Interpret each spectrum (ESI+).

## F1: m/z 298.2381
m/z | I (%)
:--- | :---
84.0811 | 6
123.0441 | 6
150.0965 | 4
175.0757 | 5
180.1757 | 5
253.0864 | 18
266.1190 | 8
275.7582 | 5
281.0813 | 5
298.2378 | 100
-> Best ion formula, uncertain: C17H32NO3+. A better scan would help confirm this. RT 177 s.

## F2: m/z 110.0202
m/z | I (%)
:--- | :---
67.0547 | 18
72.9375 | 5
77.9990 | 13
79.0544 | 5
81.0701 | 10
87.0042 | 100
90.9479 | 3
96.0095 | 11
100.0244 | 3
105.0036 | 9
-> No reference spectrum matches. Formula: undetermined. RT 179 s.

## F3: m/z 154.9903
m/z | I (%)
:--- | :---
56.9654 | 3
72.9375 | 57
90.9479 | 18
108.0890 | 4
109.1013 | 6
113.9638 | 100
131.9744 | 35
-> Likely inorganic or metal-containing ion. Confidence 0.80. RT 182 s.

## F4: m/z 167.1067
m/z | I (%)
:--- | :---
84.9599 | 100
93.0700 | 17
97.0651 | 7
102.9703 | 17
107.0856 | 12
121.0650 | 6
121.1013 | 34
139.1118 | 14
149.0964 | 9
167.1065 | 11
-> Ion formula C10H15O2+; adduct and structure open. Much of the strong signal is not assigned to this ion. RT 182 s.

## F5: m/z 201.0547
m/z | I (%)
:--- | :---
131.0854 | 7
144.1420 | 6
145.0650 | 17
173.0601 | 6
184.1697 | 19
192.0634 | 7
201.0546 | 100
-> Ion formula C12H9O3+; adduct and structure open. A better scan would help confirm this. RT 184 s.

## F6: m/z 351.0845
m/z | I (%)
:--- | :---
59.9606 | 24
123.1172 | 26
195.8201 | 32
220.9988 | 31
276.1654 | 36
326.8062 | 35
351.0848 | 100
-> Best ion formula, uncertain: C18H16NaO6+. A better scan would help confirm this. RT 187 s.

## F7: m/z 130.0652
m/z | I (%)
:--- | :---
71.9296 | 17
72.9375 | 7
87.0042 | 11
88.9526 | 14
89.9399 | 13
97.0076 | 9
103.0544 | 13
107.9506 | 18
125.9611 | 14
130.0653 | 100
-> Best ion formula, uncertain: C9H8N+. RT 187 s.

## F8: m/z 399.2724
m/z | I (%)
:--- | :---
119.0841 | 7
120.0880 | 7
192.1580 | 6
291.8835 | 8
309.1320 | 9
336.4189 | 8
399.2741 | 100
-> Best ion formula, uncertain: C20H40NaO6+. A better scan would help confirm this. RT 188 s.

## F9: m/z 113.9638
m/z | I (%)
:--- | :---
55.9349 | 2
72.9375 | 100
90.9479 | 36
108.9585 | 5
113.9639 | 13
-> Reads as iron adduct ion (FeC2H4NO+). Confidence 0.97. RT 188 s.

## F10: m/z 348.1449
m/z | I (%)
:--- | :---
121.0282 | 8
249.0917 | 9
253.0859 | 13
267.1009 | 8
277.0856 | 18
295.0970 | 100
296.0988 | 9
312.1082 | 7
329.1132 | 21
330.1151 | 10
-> C18H22NO6+; most likely C18H18O6 as [M+NH4]+. No structure assigned. Confidence 0.83. RT 189 s.
Candidates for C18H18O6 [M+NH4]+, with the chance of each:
- 0.12 O=C(O)CCc1ccc(O)c(-c2cc(CCC(=O)O)ccc2O)c1
- 0.88 something else

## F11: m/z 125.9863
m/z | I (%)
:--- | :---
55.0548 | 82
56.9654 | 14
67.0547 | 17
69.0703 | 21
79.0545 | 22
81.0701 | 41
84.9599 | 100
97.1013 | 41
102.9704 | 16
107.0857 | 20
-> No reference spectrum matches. Formula: undetermined. RT 191 s.

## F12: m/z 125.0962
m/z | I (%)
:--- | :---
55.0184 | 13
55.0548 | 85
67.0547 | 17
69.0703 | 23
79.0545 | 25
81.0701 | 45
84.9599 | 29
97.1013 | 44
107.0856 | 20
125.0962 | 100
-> C8H13O+; most likely C8H12O as [M+H]+. No structure assigned. Confidence 0.79. RT 192 s.

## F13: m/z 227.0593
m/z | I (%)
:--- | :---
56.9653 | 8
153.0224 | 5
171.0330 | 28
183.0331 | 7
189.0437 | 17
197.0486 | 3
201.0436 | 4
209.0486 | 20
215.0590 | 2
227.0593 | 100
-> Likely metal adduct ion. Confidence 0.97. RT 192 s.

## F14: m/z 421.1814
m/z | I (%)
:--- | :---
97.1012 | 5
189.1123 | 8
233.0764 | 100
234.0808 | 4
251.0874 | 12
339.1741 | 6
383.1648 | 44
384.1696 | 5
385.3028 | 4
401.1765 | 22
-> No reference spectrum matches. Formula: undetermined. Mass differences fit HF to 401.1765. Low-mass fragments fit 97.1012 C7H13+. RT 192 s.

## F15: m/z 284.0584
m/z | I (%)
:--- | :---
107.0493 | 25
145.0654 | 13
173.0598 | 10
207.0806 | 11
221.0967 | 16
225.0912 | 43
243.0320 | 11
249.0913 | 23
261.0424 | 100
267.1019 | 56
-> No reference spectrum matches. Formula: undetermined. Low-mass fragments fit 107.0493 C7H7O+. RT 193 s.

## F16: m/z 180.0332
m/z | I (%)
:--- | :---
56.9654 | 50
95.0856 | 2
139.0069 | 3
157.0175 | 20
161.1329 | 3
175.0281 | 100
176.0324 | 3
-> Reads as calcium adduct ion (CaC7H10NO2+). Confidence 0.60. RT 193 s.

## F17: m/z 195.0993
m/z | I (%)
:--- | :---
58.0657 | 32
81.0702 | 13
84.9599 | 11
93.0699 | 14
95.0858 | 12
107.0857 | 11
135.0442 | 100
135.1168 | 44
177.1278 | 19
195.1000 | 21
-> Best ion formula, uncertain: C9H16NaO3+. The call may need more than this one scan. RT 194 s.

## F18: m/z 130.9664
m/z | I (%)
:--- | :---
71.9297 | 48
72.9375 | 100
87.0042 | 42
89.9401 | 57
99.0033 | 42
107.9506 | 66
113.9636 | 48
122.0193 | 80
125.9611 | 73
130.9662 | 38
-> Reads as iron adduct ion (FeC2H5NO2+). Confidence 0.97. RT 196 s.

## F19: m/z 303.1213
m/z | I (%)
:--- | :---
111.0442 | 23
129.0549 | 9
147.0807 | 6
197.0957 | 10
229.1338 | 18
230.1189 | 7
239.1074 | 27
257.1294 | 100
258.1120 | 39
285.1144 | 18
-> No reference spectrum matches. Formula: undetermined. Low-mass fragments fit 129.0549 C6H9O3+, 111.0442 C6H7O2+. RT 199 s.

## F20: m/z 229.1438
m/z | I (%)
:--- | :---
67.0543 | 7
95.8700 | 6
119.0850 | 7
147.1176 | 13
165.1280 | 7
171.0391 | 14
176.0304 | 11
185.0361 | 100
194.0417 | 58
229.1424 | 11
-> Best ion formula, uncertain: C12H21O4+. This ion alone may not settle the call. Much of the strong signal is not assigned to this ion. RT 201 s.

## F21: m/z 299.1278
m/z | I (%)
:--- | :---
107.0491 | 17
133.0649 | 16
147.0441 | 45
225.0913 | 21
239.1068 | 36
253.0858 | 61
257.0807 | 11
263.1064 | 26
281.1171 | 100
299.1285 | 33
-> Likely Enterolactone, O=C1OCC(Cc2cccc(O)c2)C1Cc1cccc(O)c1 (C18H18O4, [M+H]+). Confidence 0.72. RT 201 s.
Candidates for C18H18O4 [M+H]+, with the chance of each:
- 0.72 Enterolactone, O=C1OCC(Cc2cccc(O)c2)C1Cc1cccc(O)c1
- 0.28 something else

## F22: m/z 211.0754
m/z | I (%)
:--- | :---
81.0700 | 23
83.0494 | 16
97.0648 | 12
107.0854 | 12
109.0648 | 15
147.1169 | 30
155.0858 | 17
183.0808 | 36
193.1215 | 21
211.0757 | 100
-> Best ion formula, uncertain: C14H11O2+. RT 201 s.

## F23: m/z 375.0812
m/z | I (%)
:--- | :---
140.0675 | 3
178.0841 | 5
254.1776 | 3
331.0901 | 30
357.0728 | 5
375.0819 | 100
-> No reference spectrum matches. Candidate ion formulas, none certain: C15H16N2NaO8+, score 0.17. RT 201 s.

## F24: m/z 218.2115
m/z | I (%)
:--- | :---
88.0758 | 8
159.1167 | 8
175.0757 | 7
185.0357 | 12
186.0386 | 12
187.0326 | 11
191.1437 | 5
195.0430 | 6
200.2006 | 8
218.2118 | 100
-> Ion formula C12H28NO2+; adduct and structure open. RT 202 s.

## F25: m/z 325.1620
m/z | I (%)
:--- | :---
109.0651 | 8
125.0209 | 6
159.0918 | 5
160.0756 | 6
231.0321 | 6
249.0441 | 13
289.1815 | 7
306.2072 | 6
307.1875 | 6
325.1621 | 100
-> Best ion formula, uncertain: C15H26NaO6+. A better scan would help confirm this. RT 202 s.

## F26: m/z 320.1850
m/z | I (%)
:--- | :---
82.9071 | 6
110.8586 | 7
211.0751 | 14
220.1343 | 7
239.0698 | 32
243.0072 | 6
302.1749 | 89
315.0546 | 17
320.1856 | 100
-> C18H26NO4+; most likely C18H25NO4 as [M+H]+. No structure assigned. Confidence 0.72. RT 202 s.

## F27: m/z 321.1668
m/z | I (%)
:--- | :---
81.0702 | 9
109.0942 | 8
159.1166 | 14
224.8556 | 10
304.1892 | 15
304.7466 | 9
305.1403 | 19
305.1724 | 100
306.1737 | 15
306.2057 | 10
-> Best ion formula, uncertain: C16H26NaO5+. A better scan would help confirm this. RT 204 s.

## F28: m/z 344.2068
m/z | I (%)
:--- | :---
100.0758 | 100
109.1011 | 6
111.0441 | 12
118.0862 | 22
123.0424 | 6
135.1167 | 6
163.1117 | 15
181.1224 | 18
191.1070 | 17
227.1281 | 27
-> C17H30NO6+; most likely C17H29NO6 as [M+H]+. No structure assigned. Confidence 0.72. RT 206 s.

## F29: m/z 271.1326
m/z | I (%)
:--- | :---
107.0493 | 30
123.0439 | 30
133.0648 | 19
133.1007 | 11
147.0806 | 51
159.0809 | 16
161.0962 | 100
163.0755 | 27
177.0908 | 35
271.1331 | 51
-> C17H19O3+; most likely C17H18O3 as [M+H]+. No structure assigned. Confidence 0.81. RT 208 s.

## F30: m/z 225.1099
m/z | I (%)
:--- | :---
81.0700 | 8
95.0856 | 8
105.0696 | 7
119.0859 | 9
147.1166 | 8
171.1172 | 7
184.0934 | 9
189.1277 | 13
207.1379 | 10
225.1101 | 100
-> Best ion formula, uncertain: C10H18NaO4+. A better scan would help confirm this. RT 214 s.

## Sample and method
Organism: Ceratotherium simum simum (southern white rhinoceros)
MS platform: Q Exactive
Method: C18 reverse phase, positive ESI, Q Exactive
Setting: zoo
Sex: female
Latitude and longitude as deposited: 32.88 N, 117.23 W
Material: feces
Health: healthy
Extract: methanol-water (1:1)
Study: SD Zoo - Rhino fecal samples 2019
Keywords: Rhino, fecal
